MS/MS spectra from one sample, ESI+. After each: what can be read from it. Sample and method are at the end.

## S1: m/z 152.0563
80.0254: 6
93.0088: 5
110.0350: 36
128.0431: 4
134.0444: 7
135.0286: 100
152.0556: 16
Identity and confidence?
The ion is C5H6N5O+. A better scan would help confirm this. Retention 23 s.

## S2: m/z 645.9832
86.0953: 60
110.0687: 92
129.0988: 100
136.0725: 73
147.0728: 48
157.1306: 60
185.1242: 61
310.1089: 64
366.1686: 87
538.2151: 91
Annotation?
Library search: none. No formula scored well. Retention 225 s.

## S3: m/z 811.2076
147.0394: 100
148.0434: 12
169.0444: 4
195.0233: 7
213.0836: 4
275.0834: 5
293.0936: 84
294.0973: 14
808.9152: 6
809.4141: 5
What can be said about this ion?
Ion formula probably C37H40NaO19+. This ion alone may not settle the call. Some main peaks are unassigned, so the spectrum may be mixed. Retention 198 s.

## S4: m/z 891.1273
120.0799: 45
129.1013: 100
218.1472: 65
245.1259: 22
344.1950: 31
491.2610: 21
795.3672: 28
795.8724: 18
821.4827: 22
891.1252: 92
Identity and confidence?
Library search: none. No formula scored well. Retention 263 s.

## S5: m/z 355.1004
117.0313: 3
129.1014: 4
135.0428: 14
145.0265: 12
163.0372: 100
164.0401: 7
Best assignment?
Ion formula probably C16H19O9+. A better scan would help confirm this. Some main peaks are unassigned, so the spectrum may be mixed. Retention 149 s.

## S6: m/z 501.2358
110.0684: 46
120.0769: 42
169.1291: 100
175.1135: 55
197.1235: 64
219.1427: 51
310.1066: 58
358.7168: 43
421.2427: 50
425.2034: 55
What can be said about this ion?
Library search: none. No formula scored well. Retention 193 s.

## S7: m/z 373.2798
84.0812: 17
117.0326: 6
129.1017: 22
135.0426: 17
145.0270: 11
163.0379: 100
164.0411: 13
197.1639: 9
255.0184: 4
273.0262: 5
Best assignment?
Ion C18H37N4O4+, likely [M+H]+ of C18H36N4O4; structure open. Retention 134 s.

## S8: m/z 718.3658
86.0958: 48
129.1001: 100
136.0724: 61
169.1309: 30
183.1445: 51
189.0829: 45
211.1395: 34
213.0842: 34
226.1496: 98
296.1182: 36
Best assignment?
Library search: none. No formula scored well. By mass alone: 86.0958 C5H12N+. Retention 210 s.

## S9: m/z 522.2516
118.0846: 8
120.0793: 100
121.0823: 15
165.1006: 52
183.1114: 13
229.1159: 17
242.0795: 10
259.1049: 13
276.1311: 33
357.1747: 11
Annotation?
Ion C24H36N5O8+, likely [M+H]+ of C24H35N5O8; structure open. Confidence 0.99. Retention 159 s.
Structure candidates for C24H35N5O8 [M+H]+, most likely first: CC(C)C(NC(=O)C(CCC(=O)O)NC(=O)C(CCC(N)=O)NC(=O)C(N)Cc1ccccc1)C(=O)O (in silico), p=0.21; not listed, p=0.79
Peak assignments: 357.1747 = C15H25N4O6+; 276.1311 = C9H18N5O5+; 229.1159 = C8H15N5O3+•; 183.1114 = C7H13N5O+•; 165.1006 = C7H11N5+•

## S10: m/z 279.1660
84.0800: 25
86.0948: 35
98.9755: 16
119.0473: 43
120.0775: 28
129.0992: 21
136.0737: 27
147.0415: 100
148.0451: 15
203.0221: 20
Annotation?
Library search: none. No formula scored well. By mass alone: 84.0800 C5H10N+. Retention 172 s.

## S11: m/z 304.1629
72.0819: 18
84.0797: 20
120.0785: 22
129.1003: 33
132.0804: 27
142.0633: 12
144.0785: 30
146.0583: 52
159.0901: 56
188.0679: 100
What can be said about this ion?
The ion is C16H22N3O3+. A better scan would help confirm this. Retention 154 s.

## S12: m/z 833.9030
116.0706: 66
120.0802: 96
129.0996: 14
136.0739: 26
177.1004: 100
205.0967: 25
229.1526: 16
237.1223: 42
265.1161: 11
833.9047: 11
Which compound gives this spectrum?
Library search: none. No formula scored well. By mass alone: 116.0706 C5H10NO2+. Retention 290 s.

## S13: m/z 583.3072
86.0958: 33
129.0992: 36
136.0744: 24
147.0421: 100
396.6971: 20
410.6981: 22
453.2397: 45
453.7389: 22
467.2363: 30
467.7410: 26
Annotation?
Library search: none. No formula scored well. By mass alone: 86.0958 C5H12N+. Retention 166 s.

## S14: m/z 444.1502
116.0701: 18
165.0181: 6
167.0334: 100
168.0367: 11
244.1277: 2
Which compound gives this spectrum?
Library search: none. No formula scored well. By mass alone: 116.0701 C5H10NO2+. Retention 48 s.

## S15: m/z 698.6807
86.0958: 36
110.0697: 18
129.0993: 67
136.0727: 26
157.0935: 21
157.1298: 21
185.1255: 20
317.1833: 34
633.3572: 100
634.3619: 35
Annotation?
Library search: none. No formula scored well. By mass alone: 86.0958 C5H12N+. Retention 219 s.

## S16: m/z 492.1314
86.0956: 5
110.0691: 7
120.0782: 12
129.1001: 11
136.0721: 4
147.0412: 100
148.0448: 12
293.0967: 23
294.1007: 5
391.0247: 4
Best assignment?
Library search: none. No formula scored well. Retention 177 s.

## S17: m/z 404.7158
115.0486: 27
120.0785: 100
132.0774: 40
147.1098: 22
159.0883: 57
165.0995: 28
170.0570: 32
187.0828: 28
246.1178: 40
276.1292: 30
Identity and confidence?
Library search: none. No formula scored well. Retention 211 s.

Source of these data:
Organism or sample type: Solanum tuberosum
MS platform: maXis
Preparation in this study: C18 reversed-phase UHPLC on a Bruker maXis Impact, positive polarity, LC-MS and LC-MS/MS.
Method: C18 RP-UHPLC, positive mode, maXis Impact
Study: Food potato 2018
